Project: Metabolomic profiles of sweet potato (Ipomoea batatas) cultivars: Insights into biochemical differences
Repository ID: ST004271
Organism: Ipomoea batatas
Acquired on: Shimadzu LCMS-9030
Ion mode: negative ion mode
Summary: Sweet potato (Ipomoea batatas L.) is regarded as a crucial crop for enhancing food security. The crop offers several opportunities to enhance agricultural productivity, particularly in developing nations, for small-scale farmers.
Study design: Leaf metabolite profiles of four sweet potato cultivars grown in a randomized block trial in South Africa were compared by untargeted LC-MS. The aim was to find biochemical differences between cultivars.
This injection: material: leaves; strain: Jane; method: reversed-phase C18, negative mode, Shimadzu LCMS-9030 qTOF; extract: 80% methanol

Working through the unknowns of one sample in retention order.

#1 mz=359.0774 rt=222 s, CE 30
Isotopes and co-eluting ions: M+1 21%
109.0283;10.7
121.0300;20.6 C7H5O2-
121.0658;12.1 C8H9O-
123.0452;40.8 C7H7O2-
148.0533;7.8
149.0604;100.0 C9H9O2-
271.1005;11.3
Annotation: Best ion formula, uncertain: C18H15O8-. (p = 0.53)

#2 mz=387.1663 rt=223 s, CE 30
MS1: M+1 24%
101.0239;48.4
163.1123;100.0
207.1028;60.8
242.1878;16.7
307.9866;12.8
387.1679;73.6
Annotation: Precursor loses C6H12O6 to 207.1028. Tentative formulas, best first: C18H27O9- (89% of fragment height). The first would be C18H28O9 as [M-H]-. If C18H27O9-: assigned ions: 207.1028 C12H15O3-, 163.1123 C11H15O-, 101.0239 C4H5O3-.

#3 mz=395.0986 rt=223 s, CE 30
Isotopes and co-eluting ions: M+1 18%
164.9801;4.8
173.0455;100.0 C7H9O5-
233.0649;13.0
Annotation: Ion formula C18H19O10-; adduct and structure open. (p = 0.94).
Chance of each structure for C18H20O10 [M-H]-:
CC(=O)OC1C(O)CC(O)(C(=O)O)CC1OC(=O)C=Cc1ccc(O)c(O)c1 (0.28)
CC(=O)OC1CC(O)(C(=O)O)CC(OC(=O)C=Cc2ccc(O)c(O)c2)C1O (0.03)
not listed (0.69)

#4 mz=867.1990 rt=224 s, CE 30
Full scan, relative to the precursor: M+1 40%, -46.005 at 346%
191.0565;11.2 C7H11O6-
223.1731;5.4
321.0431;12.7
339.0522;38.7
353.0894;11.1
463.1121;8.7
513.1025;100.0 C25H21O12-
599.5486;4.8
675.1337;61.5 C34H27O15-
705.1681;40.3 C32H33O18-
867.2023;63.3 C41H39O21- precursor
Annotation: Best ion formula, uncertain: C41H39O21-. (p = 0.60)

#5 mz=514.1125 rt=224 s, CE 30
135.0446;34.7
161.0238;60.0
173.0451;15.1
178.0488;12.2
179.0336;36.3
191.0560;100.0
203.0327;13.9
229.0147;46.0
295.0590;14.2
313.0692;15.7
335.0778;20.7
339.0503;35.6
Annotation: Likely multiply charged ion. Another ion of the same compound would help confirm this. (p = 0.90)

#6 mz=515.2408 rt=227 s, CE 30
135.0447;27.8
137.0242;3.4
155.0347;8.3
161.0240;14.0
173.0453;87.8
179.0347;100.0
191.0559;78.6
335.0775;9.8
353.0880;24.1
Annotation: Tentative formulas, best first: C25H40O9P- (92% of fragment height). The spectrum may be mixed.

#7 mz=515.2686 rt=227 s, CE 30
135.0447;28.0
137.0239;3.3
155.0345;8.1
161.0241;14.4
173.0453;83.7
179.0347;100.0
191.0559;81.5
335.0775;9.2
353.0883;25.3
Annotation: Likely multiply charged ion. Another ion of the same compound would help confirm this. (p = 0.90) The spectrum may be mixed.

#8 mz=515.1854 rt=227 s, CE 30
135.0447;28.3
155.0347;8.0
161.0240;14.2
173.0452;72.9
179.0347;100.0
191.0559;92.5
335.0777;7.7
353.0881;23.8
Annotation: Tentative formulas, best first: C26H31N2O7S- (98% of fragment height). The spectrum may be mixed.

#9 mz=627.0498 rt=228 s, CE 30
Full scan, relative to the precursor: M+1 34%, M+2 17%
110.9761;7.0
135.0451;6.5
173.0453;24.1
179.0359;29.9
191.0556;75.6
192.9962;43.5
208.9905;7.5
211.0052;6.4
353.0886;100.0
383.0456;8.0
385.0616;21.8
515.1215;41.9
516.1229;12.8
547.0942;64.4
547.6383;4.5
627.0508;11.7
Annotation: Likely formula C25H24O15S2 ([M-H]-, ion C25H23O15S2-).

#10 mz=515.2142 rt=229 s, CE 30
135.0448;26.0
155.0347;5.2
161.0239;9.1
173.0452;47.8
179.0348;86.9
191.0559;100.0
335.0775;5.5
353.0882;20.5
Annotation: Tentative formulas, best first: C24H35O12- (91% of fragment height). The first would be C24H36O12 as [M-H]-. If C24H35O12-: peaks explained: 353.0882 C16H17O9-, 191.0559 C7H11O6-, 179.0348 C9H7O4-, 173.0452 C7H9O5-, 161.0239 C9H5O3-, 155.0347 C7H7O4-, 135.0448 C8H7O2-. The spectrum may be mixed.

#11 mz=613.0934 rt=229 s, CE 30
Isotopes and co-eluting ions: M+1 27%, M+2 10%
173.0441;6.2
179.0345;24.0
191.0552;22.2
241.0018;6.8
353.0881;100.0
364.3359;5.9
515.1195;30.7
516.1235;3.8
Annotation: Tentative formulas, best first: C19H27N4O15P2- (93% of fragment height).

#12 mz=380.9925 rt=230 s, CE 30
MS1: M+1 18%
107.0130;13.1
121.0288;13.8 C7H5O2-
151.0030;84.9
178.9987;36.0
255.0307;8.8
273.0378;11.1
301.0347;100.0 C15H9O7- (SO3 lost)
Annotation: [M-H]- of C15H10O10S; a weak lead is quercetin 3'-sulfate, O=c1c(O)c(-c2ccc(O)c(OS(=O)(=O)O)c2)oc2cc(O)cc(O)c12 or something close to it. Class: Flavonoids. (p = 0.52).
Chance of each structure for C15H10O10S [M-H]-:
Quercetin 3-O-sulfate, O=c1c(OS(=O)(=O)O)c(-c2ccc(O)c(O)c2)oc2cc(O)cc(O)c12 (0.30)
quercetin 3'-sulfate, O=c1c(O)c(-c2ccc(O)c(OS(=O)(=O)O)c2)oc2cc(O)cc(O)c12 (0.19)
O=c1c(O)c(-c2ccc(OS(=O)(=O)O)c(O)c2)oc2cc(O)cc(O)c12 (0.11)
not listed (0.40)

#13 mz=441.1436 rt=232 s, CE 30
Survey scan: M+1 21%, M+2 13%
155.0354;3.7
173.0457;6.8 C7H9O5-
187.1333;100.0 C10H19O3-
187.2220;4.2
267.0911;4.1 C10H19O6S-
361.1874;4.3 C17H29O8- (SO3 lost)
Annotation: Likely formula C17H30O11S ([M-H]-, ion C17H29O11S-). A better scan would help confirm this. (p = 0.82)

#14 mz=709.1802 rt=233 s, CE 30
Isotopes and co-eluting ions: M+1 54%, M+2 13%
173.0440;37.1
179.0350;52.2 C9H7O4-
191.0565;35.0 C7H11O6-
281.0461;16.3 C16H9O5-
335.0766;26.0 C16H15O8-
353.0876;100.0 C16H17O9-
373.0923;12.4 C19H17O8-
515.1205;81.7 C25H23O12-
516.1227;11.5
529.1298;9.5 C33H21O7-
547.1472;66.1
601.1243;24.2
Annotation: Likely formula C35H34O16 ([M-H]-, ion C35H33O16-). (p = 0.78)

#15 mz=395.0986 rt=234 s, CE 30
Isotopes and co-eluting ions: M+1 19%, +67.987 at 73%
135.0443;14.8 C8H7O2-
155.0328;5.4
161.0262;6.8
173.0448;100.0 C7H9O5-
179.0343;7.0 C9H7O4-
233.0664;16.4 C9H13O7-
Annotation: [M-H]- of C18H20O10; a weak lead is CC(=O)OC1C(O)CC(O)(C(=O)O)CC1OC(=O)C=Cc1ccc(O)c(O)c1 or something close to it. Class: Organooxygen compounds. (p = 0.53).
Chance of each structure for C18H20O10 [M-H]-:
CC(=O)OC1C(O)CC(O)(C(=O)O)CC1OC(=O)C=Cc1ccc(O)c(O)c1 (0.35)
CC(=O)OC1(C(=O)O)CC(O)C(OC(=O)C=Cc2ccc(O)c(O)c2)C(O)C1 (0.06)
CC(=O)OC1CC(O)(C(=O)O)CC(O)C1OC(=O)C=Cc1ccc(O)c(O)c1 (in silico) (0.05)
not listed (0.54)

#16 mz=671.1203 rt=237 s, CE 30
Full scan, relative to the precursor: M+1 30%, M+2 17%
173.0457;18.9
179.0346;13.6 C9H7O4-
191.0556;60.4 C7H11O6-
216.0126;9.6
247.0548;44.0
260.0014;12.3
273.0328;100.0
291.0443;26.3
317.0246;11.0
335.0355;46.8
335.0768;14.5
353.0885;42.6
509.0892;50.9
671.1190;14.1 C29H26F3O15- precursor
Annotation: Best ion formula, uncertain: C29H26F3O15-. Another ion of the same compound would help confirm this. (p = 0.66)
